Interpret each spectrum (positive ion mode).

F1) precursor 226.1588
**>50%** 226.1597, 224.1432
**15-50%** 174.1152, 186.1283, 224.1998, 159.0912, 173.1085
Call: Best ion formula, uncertain: C16H20N+. Retention time: 5.8 min.

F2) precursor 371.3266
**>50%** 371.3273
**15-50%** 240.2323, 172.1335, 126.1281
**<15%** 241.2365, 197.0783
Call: Peaks explained: 240.2323 C15H30NO+, 172.1335 C9H18NO2+, 126.1281 C8H16N+. Best ion formula, uncertain: C21H43N2O3+. Retention time: 5.8 min.

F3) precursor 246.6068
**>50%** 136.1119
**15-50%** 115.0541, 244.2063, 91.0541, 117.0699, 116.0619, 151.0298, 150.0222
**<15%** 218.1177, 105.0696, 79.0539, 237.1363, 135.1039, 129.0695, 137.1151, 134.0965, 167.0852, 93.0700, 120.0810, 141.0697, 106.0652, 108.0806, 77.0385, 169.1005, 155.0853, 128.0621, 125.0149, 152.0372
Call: No confident formula. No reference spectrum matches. Retention time: 6.0 min.

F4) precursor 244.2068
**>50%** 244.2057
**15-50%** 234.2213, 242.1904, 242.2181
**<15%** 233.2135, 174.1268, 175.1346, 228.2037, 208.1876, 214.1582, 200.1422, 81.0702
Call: By mass alone: 174.1268 C12H16N+, 81.0702 C6H9+. No confident formula. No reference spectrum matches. Retention time: 6.3 min.

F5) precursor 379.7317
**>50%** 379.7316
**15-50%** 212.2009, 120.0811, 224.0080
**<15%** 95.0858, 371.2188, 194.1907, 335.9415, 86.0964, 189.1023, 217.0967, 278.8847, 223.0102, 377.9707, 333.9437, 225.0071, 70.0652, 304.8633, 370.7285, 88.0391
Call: By mass alone: 120.0811 C8H10N+, 95.0858 C7H11+, 86.0964 C5H12N+. Commonly read as 120.0811 (phenylalanine immonium), 86.0964 (leucine or isoleucine immonium), though other structures fit. No confident formula. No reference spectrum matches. Retention time: 6.3 min.

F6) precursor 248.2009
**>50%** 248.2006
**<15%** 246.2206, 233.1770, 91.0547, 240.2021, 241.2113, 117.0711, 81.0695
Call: Fragment formulas: 91.0547 C7H7+, 81.0695 C6H9+. Best ion formula, uncertain: C16H26NO+. Retention time: 6.3 min.

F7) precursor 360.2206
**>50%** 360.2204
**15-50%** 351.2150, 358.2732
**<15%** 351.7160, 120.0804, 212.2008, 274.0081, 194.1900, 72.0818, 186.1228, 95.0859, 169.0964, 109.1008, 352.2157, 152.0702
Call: By mass alone: 120.0804 C8H10N+, 109.1008 C8H13+, 95.0859 C7H11+. Commonly read as 120.0804 (phenylalanine immonium), though other structures fit. No confident formula. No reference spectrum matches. Retention time: 6.4 min.

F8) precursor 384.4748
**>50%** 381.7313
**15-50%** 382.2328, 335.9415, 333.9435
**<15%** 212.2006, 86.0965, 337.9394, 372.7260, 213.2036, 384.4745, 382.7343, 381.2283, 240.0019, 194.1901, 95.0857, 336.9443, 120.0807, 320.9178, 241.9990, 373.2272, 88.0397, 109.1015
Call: By mass alone: 95.0857 C7H11+, 86.0965 C5H12N+. No confident formula. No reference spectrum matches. Retention time: 6.4 min.

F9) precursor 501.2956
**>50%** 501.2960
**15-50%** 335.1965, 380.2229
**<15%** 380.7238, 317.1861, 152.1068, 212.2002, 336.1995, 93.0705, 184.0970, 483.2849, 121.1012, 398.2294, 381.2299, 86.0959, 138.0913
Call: Mass differences fit H2O to 483.2849. Best ion formula, uncertain: C28H41N2O6+. Retention time: 6.5 min.

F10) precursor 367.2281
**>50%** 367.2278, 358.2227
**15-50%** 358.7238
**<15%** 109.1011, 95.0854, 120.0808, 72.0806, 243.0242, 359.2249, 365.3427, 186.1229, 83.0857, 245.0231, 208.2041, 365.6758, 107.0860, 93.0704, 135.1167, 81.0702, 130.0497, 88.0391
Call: By mass alone: 120.0808 C8H10N+, 109.1011 C8H13+, 95.0854 C7H11+. No confident formula. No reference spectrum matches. Retention time: 6.6 min.

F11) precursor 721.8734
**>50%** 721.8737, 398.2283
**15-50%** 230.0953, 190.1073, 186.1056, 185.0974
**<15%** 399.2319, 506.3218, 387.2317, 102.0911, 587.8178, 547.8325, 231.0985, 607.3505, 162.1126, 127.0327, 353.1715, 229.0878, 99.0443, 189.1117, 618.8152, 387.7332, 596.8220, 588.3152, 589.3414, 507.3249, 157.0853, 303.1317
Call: By mass alone: 162.1126 C7H16NO3+, 99.0443 C5H7O2+. No confident formula. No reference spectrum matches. Retention time: 6.7 min.

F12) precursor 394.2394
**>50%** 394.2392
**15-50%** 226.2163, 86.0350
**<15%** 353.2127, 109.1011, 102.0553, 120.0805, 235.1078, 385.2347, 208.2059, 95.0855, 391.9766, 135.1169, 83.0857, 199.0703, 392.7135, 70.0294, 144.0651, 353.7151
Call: By mass alone: 120.0805 C8H10N+, 109.1011 C8H13+, 102.0553 C4H8NO2+. Commonly read as 120.0805 (phenylalanine immonium), though other structures fit. Candidate ion formulas, none certain: C22H36NO3S+, score 0.29. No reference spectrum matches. Retention time: 6.8 min.

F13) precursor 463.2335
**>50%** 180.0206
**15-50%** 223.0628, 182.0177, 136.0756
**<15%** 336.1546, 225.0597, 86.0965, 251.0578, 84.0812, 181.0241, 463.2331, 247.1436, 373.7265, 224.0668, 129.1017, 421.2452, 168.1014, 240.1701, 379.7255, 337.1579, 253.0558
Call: By mass alone: 136.0756 C8H10NO+, 86.0965 C5H12N+, 84.0812 C5H10N+. Commonly read as 136.0756 (tyrosine immonium), though other structures fit. Candidate ion formulas, none certain: C26H31N4O4+, score 0.14. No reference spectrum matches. Retention time: 7.2 min.

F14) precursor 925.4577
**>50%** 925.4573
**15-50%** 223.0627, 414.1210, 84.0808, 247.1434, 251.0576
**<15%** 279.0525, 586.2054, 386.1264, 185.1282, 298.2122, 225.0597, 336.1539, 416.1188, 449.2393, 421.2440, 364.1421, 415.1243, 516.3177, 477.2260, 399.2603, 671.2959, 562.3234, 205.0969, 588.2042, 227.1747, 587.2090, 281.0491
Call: By mass alone: 84.0808 C5H10N+. Commonly read as 84.0808 (lysine or pipecolate immonium), though other structures fit. No confident formula. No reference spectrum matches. Retention time: 7.2 min.

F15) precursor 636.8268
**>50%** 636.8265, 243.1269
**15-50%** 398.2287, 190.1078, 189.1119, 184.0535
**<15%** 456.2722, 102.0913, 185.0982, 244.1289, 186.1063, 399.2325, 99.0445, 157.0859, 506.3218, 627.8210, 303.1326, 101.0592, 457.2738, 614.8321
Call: By mass alone: 157.0859 C8H13O3+, 102.0913 C5H12NO+, 99.0445 C5H7O2+. No confident formula. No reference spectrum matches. Retention time: 7.4 min.

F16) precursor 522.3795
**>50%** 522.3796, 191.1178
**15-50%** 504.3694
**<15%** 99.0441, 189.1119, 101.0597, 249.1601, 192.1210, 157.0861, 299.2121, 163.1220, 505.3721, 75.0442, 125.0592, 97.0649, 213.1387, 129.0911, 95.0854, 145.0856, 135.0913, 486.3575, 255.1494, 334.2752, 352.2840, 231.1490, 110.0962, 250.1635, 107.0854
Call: Mass differences fit H2O to 504.3694. Best ion formula, uncertain: C30H52NO6+. A better scan would help confirm this. Retention time: 7.5 min.

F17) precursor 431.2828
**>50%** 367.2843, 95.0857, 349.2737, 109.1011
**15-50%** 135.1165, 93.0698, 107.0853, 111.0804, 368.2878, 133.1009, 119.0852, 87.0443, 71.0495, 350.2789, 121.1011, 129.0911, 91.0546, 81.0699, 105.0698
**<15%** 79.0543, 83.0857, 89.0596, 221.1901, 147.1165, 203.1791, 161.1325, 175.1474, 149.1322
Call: By mass alone: 135.1165 C10H15+, 109.1011 C8H13+, 95.0857 C7H11+. Candidate ion formulas, none certain: C23H43O5S+, score 0.10. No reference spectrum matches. Retention time: 7.5 min.

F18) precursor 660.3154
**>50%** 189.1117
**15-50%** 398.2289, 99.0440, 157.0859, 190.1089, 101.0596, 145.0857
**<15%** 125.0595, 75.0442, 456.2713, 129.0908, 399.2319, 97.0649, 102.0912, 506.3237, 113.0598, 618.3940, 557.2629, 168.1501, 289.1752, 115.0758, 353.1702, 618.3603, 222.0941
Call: By mass alone: 157.0859 C8H13O3+, 101.0596 C5H9O2+, 99.0440 C5H7O2+. No confident formula. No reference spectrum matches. Retention time: 7.6 min.

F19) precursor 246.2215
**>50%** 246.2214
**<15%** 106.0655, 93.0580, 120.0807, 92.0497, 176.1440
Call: Assigned ions: 120.0807 C8H10N+, 106.0655 C7H8N+, 92.0497 C6H6N+. Ion C17H28N+, likely [M+H]+ of C17H27N; structure open. Likely class: Pyridines and derivatives. Retention time: 7.6 min.
Chance of each structure for C17H27N [M+H]+: C=CCCCCCCCCCCc1cccnc1 (in silico) 0.12; 18-azabicyclo[12.3.1]octadeca-1(18),14,16-triene, c1cc2nc(c1)CCCCCCCCCCCC2 0.04; not listed 0.84

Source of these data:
Organism or sample type: Discodermia (sponge)
Preparation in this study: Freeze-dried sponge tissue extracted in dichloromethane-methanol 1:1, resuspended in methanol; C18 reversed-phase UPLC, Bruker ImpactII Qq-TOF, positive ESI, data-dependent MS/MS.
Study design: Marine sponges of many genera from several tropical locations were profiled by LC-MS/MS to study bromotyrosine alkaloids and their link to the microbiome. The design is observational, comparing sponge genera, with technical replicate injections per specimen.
Setting: Solomon Islands
Material: frozen sponge tissue
Method: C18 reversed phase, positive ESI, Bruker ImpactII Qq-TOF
Extract: dichloromethane-methanol (1:1)
Data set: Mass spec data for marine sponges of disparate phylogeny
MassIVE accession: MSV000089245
